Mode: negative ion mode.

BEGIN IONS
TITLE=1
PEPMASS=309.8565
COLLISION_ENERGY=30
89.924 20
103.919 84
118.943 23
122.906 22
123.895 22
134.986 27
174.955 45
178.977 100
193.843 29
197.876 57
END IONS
Reads as inorganic or metal-containing ion. (p = 0.80). tR 385 s.

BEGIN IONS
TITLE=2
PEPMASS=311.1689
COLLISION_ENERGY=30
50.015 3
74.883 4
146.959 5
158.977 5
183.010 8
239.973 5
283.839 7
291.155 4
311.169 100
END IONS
The ion is C17H27O3S-. A better scan would help confirm this. tR 385 s.

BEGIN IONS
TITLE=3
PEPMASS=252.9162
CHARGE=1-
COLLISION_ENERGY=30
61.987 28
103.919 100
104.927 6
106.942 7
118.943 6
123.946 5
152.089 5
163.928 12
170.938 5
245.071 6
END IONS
Reads as inorganic or metal-containing ion. (p = 0.80). tR 393 s.

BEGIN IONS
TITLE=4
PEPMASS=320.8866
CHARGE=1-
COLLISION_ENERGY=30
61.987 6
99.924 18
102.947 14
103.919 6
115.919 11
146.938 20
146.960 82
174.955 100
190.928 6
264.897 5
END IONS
Reads as inorganic or metal-containing ion. (p = 0.80). tR 413 s.

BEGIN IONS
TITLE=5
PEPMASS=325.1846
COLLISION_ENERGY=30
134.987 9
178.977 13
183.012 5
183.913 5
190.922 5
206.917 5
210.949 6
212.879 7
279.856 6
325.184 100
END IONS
Best ion formula, uncertain: C18H29O3S-. tR 434 s.

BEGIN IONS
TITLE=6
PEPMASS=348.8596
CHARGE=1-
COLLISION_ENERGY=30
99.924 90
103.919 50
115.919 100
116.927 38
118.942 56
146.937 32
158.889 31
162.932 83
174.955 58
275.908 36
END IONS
Reads as inorganic or metal-containing ion. (p = 0.80). tR 451 s.

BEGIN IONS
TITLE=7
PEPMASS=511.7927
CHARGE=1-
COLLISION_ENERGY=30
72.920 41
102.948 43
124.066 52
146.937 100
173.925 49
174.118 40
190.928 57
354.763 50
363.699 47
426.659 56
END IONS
Reads as inorganic or metal-containing ion. (p = 0.65). tR 451 s.

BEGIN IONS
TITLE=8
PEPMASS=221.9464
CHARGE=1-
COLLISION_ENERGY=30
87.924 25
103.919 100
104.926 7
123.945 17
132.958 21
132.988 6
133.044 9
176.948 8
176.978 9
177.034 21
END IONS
Reads as inorganic or metal-containing ion. (p = 0.80). tR 453 s.

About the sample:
Species named by the depositors: Reticulitermes speratus
Acquired on: Q Exactive
Sample: organism: Reticulitermes speratus; isolate: QF_MT552; tissue: Queen food
